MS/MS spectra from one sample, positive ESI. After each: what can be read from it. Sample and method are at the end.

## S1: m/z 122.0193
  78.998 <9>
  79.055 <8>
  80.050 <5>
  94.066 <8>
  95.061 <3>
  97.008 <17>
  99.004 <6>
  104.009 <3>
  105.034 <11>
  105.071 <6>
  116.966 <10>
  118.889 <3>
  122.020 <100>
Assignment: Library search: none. Formula: undetermined. Neutral losses: H2O to 104.009. Retention time: 7.5 min.

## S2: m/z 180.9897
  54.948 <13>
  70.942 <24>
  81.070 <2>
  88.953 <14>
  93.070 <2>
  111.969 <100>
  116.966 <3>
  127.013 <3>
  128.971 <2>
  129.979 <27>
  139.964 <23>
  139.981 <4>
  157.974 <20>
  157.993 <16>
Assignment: Reads as inorganic or metal-containing ion. Confidence 0.80. Retention time: 7.5 min.

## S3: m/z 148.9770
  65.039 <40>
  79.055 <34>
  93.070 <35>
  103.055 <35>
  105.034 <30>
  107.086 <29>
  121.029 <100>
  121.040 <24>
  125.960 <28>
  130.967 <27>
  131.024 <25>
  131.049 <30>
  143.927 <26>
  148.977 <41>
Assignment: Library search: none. Formula: undetermined. Neutral losses: H2O to 130.967. Retention time: 7.5 min.

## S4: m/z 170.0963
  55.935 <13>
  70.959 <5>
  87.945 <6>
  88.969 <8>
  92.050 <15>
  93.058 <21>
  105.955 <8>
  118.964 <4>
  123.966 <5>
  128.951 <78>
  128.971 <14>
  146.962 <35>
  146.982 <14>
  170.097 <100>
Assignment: Ion formula C12H12N+; adduct and structure open. Much of the strong signal is not assigned to this ion. Retention time: 7.5 min.

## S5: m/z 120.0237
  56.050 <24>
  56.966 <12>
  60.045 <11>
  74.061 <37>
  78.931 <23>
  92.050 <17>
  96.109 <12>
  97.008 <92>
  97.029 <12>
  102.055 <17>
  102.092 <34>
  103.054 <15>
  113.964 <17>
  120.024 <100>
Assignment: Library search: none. Formula: undetermined. Low-mass fragments fit 60.045 C2H6NO+. Retention time: 7.5 min.

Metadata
MS platform: Q Exactive Plus
Method: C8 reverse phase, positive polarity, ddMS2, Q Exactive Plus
Run type: blank
Data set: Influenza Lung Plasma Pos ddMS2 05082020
